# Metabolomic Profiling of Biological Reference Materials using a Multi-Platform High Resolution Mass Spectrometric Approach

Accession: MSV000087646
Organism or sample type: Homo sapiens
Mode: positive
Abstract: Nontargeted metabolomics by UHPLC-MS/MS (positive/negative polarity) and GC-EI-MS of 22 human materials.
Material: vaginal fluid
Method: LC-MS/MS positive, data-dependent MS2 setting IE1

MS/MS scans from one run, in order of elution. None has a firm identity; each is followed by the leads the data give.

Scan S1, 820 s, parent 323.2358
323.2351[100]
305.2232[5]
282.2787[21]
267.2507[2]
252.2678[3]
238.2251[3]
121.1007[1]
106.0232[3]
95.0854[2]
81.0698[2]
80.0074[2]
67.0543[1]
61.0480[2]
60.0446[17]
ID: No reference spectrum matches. Formula: undetermined. By mass alone: 121.1007 C9H13+, 95.0854 C7H11+, 81.0698 C6H9+, 67.0543 C5H7+, 60.0446 C2H6NO+.

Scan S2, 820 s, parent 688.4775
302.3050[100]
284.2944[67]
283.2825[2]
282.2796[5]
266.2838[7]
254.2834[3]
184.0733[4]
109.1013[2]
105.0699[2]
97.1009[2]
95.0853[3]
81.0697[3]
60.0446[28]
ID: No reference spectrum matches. Candidate ion formulas, none certain: C40H66NO8+, score 0.85. The first would be C40H65NO8 as [M+H]+. If C40H66NO8+: fragments: 302.3050 C18H40NO2+, 284.2944 C18H38NO+, 282.2796 C18H36NO+, 266.2838 C18H36N+, 60.0446 C2H6NO+.

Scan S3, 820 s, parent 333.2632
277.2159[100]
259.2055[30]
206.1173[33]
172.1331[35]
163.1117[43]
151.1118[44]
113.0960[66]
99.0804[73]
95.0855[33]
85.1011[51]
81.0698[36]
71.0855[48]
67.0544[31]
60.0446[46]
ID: Ion formula probably C18H37O5+.
Fragment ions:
- 67.0544: C5H7+
- 71.0855: C5H11+
- 81.0698: C6H9+
- 85.1011: C6H13+
- 95.0855: C7H11+
- 99.0804: C6H11O+
- 113.0960: C7H13O+
- 151.1118: C10H15O+
- 163.1117: C11H15O+

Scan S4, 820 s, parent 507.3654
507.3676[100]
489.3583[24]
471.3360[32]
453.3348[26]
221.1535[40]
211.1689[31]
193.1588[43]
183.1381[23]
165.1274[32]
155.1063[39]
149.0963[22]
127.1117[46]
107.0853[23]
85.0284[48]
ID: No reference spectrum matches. Formula: undetermined. Losses from the precursor: 3 H2O to 453.3348. By mass alone: 165.1274 C11H17O+, 155.1063 C9H15O2+, 149.0963 C10H13O+, 127.1117 C8H15O+, 107.0853 C8H11+, 85.0284 C4H5O2+.

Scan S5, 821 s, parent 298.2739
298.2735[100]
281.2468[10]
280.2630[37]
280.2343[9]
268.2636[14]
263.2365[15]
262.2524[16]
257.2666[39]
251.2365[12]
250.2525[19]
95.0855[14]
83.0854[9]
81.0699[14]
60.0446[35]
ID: The ion is C18H36NO2+.
Fragment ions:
- 60.0446: C2H6NO+
- 81.0699: C6H9+
- 83.0854: C6H11+
- 95.0855: C7H11+
- 250.2525: C17H32N+
- 251.2365: C17H31O+
- 262.2524: C18H32N+
- 263.2365: C18H31O+
- 268.2636: C17H34NO+
- 280.2630: C18H34NO+
- 281.2468: C18H33O2+
- 298.2735: C18H36NO2+ (precursor)

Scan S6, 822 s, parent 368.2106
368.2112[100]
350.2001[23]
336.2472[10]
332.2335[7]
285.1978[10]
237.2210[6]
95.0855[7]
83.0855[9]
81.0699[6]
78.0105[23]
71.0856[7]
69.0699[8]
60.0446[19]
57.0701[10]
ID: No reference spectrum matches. Formula: undetermined. Losses from the precursor: H2O to 350.2001, HCl to 332.2335. By mass alone: 95.0855 C7H11+, 83.0855 C6H11+, 81.0699 C6H9+, 71.0856 C5H11+, 69.0699 C5H9+, 60.0446 C2H6NO+, 57.0701 C4H9+.

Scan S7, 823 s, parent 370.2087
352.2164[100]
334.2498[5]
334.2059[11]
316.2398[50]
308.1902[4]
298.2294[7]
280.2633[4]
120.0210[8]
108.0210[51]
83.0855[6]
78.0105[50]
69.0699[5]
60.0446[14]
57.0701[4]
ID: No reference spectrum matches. Formula: undetermined. By mass alone: 83.0855 C6H11+, 69.0699 C5H9+, 60.0446 C2H6NO+.

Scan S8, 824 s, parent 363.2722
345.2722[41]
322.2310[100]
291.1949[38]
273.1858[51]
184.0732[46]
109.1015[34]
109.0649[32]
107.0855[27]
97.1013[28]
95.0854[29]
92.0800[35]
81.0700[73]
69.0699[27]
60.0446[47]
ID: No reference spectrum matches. Formula: undetermined. By mass alone: 109.1015 C8H13+, 109.0649 C7H9O+, 107.0855 C8H11+, 97.1013 C7H13+, 95.0854 C7H11+, 81.0700 C6H9+, 69.0699 C5H9+, 60.0446 C2H6NO+.

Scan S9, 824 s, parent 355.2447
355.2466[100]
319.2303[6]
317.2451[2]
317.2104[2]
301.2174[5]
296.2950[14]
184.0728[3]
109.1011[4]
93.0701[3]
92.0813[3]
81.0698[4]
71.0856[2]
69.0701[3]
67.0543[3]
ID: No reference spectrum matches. Formula: undetermined. By mass alone: 109.1011 C8H13+, 93.0701 C7H9+, 81.0698 C6H9+, 71.0856 C5H11+, 69.0701 C5H9+, 67.0543 C5H7+.

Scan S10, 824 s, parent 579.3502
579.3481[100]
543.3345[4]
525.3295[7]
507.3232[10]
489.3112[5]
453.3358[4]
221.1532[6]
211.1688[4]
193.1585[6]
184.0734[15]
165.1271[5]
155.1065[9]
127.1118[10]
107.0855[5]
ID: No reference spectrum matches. Formula: undetermined. By mass alone: 165.1271 C11H17O+, 155.1065 C9H15O2+, 127.1118 C8H15O+, 107.0855 C8H11+.

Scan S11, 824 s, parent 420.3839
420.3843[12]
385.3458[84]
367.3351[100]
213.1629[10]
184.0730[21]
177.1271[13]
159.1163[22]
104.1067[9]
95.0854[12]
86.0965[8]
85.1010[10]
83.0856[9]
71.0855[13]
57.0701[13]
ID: Ion formula probably C27H50NO2+. Class: Steroids and steroid derivatives.
Fragment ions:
- 57.0701: C4H9+
- 71.0855: C5H11+
- 83.0856: C6H11+
- 85.1010: C6H13+
- 86.0965: C5H12N+
- 95.0854: C7H11+
- 104.1067: C5H14NO+
- 159.1163: C12H15+
- 177.1271: C12H17O+
- 213.1629: C16H21+
- 367.3351: C27H43+
- 385.3458: C27H45O+
- 420.3843: C27H50NO2+ (precursor)

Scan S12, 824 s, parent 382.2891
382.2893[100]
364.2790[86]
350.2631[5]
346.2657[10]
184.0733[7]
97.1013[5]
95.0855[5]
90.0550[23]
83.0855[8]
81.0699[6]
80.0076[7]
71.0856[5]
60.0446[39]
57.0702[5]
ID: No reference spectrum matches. Formula: undetermined. Losses from the precursor: H2O to 364.2790. By mass alone: 97.1013 C7H13+, 95.0855 C7H11+, 90.0550 C3H8NO2+, 83.0855 C6H11+, 81.0699 C6H9+, 71.0856 C5H11+, 60.0446 C2H6NO+, 57.0702 C4H9+.

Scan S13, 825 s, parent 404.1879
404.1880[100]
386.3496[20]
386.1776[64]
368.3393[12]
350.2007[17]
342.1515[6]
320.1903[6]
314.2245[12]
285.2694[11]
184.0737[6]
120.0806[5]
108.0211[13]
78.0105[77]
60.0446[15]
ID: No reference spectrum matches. Formula: undetermined. Losses from the precursor: H2O to 386.1776. By mass alone: 120.0806 C8H10N+, 60.0446 C2H6NO+.

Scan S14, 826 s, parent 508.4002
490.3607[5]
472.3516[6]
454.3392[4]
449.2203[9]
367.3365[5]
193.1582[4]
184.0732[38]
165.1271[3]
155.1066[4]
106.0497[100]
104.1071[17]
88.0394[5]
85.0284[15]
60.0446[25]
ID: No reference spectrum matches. Formula: undetermined. By mass alone: 106.0497 C3H8NO3+, 104.1071 C5H14NO+, 88.0394 C3H6NO2+, 85.0284 C4H5O2+, 60.0446 C2H6NO+.

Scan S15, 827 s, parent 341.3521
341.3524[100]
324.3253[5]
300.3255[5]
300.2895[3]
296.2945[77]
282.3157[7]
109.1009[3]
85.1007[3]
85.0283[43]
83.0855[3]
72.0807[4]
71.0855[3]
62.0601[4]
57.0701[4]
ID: Ion C21H45N2O+, likely [M+H]+ of C21H44N2O; structure open.
Fragment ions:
- 57.0701: C4H9+
- 62.0601: C2H8NO+
- 72.0807: C4H10N+
- 83.0855: C6H11+
- 109.1009: C8H13+
- 282.3157: C19H40N+
- 296.2945: C19H38NO+
- 300.3255: C19H42NO+
- 324.3253: C21H42NO+
- 341.3524: C21H45N2O+ (precursor)

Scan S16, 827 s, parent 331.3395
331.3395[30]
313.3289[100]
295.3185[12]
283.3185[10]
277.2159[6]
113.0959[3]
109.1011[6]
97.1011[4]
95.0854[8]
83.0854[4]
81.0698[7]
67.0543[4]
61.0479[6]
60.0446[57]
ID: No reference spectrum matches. Formula: undetermined. Losses from the precursor: H2O to 313.3289, 2 H2O to 295.3185. By mass alone: 109.1011 C8H13+, 95.0854 C7H11+, 81.0698 C6H9+, 60.0446 C2H6NO+.

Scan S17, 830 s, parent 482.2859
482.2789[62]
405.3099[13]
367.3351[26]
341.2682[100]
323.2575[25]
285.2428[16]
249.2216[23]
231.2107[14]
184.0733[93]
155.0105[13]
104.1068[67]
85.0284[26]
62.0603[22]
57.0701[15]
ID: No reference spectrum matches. Candidate ion formulas, none certain: C24H40N3O7+, score 0.55; C22H45NO8P+, score 0.42. The first would be C24H39N3O7 as [M+H]+. If C24H40N3O7+: fragment formulas: 341.2682 C20H37O4+, 323.2575 C20H35O3+, 285.2428 C17H33O3+, 249.2216 C17H29O+, 231.2107 C17H27+, 104.1068 C5H14NO+, 85.0284 C4H5O2+, 62.0603 C2H8NO+, 57.0701 C4H9+.

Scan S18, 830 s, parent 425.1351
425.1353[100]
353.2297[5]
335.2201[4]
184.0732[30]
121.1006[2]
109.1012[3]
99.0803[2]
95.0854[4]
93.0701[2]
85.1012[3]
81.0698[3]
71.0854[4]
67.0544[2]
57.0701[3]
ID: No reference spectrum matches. Candidate ion formulas, none certain: C25H22NaO5+, score 0.34. By mass alone: 121.1006 C9H13+, 109.1012 C8H13+, 99.0803 C6H11O+, 95.0854 C7H11+, 93.0701 C7H9+, 85.1012 C6H13+, 81.0698 C6H9+, 71.0854 C5H11+, 67.0544 C5H7+, 57.0701 C4H9+.

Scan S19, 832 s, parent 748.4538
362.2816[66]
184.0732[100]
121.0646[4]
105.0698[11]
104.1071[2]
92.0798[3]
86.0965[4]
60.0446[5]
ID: A weak lead: PS 35:6, C41H68NO10P, [M+H-H2O]+.
Fragment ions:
- 60.0446: C2H6NO+
- 86.0965: C5H12N+
- 105.0698: C8H9+
- 184.0732: C5H15NO4P+
- 362.2816: C19H41NO3P+

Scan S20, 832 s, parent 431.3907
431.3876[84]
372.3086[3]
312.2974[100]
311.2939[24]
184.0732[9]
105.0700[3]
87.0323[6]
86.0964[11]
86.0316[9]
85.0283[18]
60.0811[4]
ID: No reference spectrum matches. Formula: undetermined. By mass alone: 86.0964 C5H12N+, 85.0283 C4H5O2+.

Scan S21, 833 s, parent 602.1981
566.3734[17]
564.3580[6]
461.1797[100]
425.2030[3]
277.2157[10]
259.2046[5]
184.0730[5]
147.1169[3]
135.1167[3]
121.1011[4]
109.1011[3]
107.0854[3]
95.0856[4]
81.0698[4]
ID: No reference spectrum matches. Candidate ion formulas, none certain: C31H33NNaO10+, score 0.09. Losses from the precursor: C2H8NO4P to 461.1797.

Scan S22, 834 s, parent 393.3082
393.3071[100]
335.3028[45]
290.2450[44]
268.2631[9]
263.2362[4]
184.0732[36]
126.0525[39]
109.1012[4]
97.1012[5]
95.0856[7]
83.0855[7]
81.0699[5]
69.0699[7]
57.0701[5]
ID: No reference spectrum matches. Formula: undetermined. By mass alone: 109.1012 C8H13+, 97.1012 C7H13+, 95.0856 C7H11+, 83.0855 C6H11+, 81.0699 C6H9+, 69.0699 C5H9+, 57.0701 C4H9+.

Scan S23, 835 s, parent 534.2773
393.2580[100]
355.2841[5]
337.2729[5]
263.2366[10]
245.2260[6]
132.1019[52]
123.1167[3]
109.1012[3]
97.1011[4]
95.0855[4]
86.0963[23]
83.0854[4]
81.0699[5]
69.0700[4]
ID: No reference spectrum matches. Candidate ion formulas, none certain: C31H40N3O3S+, score 0.23. Losses from the precursor: C2H8NO4P to 393.2580. By mass alone: 132.1019 C6H14NO2+, 86.0963 C5H12N+.

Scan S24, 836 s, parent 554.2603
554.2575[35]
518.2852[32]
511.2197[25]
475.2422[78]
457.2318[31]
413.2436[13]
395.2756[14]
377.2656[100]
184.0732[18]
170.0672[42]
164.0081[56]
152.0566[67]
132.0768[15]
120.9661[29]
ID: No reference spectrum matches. Formula: undetermined. Losses from the precursor: HCl to 518.2852.

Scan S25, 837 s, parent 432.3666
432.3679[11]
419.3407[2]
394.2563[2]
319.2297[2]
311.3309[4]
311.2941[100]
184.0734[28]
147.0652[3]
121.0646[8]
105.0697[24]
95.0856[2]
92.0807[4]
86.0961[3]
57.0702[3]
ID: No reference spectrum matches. Candidate ion formulas, none certain: C24H50NO5+, score 0.45. By mass alone: 121.0646 C8H9O+, 105.0697 C8H9+.

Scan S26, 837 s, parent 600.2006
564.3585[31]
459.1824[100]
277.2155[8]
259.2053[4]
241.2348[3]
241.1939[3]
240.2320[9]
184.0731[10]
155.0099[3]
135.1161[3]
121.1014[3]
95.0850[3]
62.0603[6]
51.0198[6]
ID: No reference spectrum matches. Formula: undetermined. Losses from the precursor: C2H8NO4P to 459.1824. By mass alone: 62.0603 C2H8NO+.

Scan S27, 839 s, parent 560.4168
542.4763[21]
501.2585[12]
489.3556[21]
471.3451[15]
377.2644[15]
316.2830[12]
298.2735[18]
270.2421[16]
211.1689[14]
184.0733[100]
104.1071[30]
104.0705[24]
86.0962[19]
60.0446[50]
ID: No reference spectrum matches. Formula: undetermined. By mass alone: 104.1071 C5H14NO+, 104.0705 C4H10NO2+, 86.0962 C5H12N+, 60.0446 C2H6NO+.

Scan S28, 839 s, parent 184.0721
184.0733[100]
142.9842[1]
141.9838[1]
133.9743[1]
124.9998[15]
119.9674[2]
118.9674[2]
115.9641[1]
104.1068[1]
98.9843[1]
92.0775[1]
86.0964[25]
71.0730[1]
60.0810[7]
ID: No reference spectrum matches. Formula: undetermined. Losses from the precursor: C3H9N to 124.9998, H3PO4 to 86.0964. By mass alone: 86.0964 C5H12N+, 60.0810 C3H10N+.

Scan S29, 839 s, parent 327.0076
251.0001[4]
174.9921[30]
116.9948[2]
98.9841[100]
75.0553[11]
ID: Ion formula probably C9H19Cl3O4P+. Class: Organic phosphoric acids and derivatives.
Ranked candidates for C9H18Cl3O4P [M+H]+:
- Tris(1-chloro-2-propyl)phosphate, CC(CCl)OP(=O)(OC(C)CCl)OC(C)CCl: 0.30
- Tris(2-chloropropyl) phosphate, CC(Cl)COP(=O)(OCC(C)Cl)OCC(C)Cl: 0.04
- other: 0.66
